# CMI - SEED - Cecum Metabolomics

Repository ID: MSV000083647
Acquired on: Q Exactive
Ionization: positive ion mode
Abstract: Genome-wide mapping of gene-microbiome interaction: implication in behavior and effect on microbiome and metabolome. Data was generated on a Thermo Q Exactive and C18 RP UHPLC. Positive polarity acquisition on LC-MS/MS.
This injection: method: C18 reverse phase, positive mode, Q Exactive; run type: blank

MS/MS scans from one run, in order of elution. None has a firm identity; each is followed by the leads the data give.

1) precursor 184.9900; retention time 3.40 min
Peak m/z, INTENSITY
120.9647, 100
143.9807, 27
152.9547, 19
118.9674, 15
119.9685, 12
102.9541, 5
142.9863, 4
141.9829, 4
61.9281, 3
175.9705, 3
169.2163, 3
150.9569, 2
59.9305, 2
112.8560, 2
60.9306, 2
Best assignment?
Reads as inorganic or metal-containing ion.

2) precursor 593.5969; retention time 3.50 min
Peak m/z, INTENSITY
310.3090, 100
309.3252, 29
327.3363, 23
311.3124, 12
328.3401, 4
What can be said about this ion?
Tentatively CCCCCCCCCCCCCCCCCC(=O)NCCNC(=O)CCCCCCCCCCCCCCCCC or a related isomer (C38H76N2O2, [M+H]+).
Chance of each structure for C38H76N2O2 [M+H]+: CCCCCCCCCCCCCCCCCC(=O)NCCNC(=O)CCCCCCCCCCCCCCCCC 0.44 | something else 0.56
Annotated peaks: m/z 309.3252 C20H41N2+ | m/z 310.3090 C20H40NO+ | m/z 327.3363 C20H43N2O+

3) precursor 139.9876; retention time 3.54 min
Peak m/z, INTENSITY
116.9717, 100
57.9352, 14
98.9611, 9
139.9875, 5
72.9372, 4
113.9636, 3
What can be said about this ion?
Reads as inorganic or metal-containing ion.

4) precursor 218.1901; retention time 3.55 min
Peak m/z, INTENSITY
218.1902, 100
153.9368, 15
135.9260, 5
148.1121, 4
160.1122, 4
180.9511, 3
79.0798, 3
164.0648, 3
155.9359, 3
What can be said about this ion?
Best ion formula, uncertain: C15H24N+.

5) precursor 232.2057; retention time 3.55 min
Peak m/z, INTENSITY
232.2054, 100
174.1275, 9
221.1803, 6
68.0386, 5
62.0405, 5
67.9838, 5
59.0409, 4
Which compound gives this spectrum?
Best ion formula, uncertain: C16H26N+.

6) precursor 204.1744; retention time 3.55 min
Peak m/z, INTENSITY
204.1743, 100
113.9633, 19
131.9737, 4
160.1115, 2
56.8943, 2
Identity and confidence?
Best ion formula, uncertain: C14H22N+.

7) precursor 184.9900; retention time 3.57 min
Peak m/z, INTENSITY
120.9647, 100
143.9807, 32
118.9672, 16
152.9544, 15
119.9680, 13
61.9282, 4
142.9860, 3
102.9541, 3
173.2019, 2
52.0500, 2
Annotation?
Reads as inorganic or metal-containing ion.

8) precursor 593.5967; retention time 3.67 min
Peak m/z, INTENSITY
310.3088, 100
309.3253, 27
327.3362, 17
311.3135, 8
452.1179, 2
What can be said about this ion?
Composition C38H77N2O2+; not identified further.

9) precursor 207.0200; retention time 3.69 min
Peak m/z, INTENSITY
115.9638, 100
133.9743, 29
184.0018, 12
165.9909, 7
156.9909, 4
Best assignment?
Reads as inorganic or metal-containing ion. This scan alone may not settle the call.

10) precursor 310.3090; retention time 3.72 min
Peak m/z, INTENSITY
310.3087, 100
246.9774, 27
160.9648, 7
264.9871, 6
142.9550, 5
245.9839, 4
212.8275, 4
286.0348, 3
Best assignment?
Composition C20H40NO+; not identified further. May be an in-source fragment.

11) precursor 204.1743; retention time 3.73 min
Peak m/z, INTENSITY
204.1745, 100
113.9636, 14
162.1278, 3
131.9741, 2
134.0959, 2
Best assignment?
Best ion formula, uncertain: C14H22N+.

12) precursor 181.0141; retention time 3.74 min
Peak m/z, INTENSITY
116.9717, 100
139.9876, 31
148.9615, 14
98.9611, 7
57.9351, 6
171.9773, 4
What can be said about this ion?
Reads as inorganic or metal-containing ion.

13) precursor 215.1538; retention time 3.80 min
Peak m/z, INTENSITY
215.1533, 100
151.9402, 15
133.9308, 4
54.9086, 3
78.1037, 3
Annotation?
Best ion formula, uncertain: C14H19N2+.

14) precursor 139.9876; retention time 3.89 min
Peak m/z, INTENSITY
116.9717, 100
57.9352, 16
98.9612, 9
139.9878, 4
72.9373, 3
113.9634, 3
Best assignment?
Reads as inorganic or metal-containing ion.

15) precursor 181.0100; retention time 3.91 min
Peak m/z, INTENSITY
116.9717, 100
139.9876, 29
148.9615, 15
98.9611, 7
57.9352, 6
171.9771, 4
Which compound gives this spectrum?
Reads as inorganic or metal-containing ion.

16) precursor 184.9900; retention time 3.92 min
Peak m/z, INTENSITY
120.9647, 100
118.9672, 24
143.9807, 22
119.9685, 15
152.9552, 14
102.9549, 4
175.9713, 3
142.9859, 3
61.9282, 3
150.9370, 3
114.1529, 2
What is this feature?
Reads as inorganic or metal-containing ion.
